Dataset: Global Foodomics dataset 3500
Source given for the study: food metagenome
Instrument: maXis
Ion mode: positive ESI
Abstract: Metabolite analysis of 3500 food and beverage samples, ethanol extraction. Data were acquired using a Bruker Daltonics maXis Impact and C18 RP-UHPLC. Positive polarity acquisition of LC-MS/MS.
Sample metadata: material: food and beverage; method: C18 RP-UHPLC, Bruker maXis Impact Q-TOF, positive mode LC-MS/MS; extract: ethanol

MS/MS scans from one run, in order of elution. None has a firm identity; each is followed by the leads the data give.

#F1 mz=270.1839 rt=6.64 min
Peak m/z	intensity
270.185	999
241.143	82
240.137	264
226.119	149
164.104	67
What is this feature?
Ion formula C18H24NO+; adduct and structure open.

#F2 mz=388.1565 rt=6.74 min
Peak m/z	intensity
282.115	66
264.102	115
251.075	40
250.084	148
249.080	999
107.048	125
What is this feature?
Formula candidates: C15H27NNaO9+ (94% of fragment height).

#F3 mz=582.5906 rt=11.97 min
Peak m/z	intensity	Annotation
538.529	76	C33H68N3O2+ (loss of C3H8)
537.532	165	C34H69N2O2+ (loss of C2H7N)
300.305	101
299.304	350	C18H39N2O+
283.280	128
282.278	999	C18H36NO+
281.293	122	C18H37N2+
254.245	31
Annotation?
Likely N-[2-(hexadecanoylamino)ethyl]octadecanamide, CCCCCCCCCCCCCCCCCC(=O)NCCNC(=O)CCCCCCCCCCCCCCC or a close isomer (C36H72N2O2, [M+NH4]+).
Structure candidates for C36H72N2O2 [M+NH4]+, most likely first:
- N-[2-(hexadecanoylamino)ethyl]octadecanamide, CCCCCCCCCCCCCCCCCC(=O)NCCNC(=O)CCCCCCCCCCCCCCC (0.74)
- other (0.26)
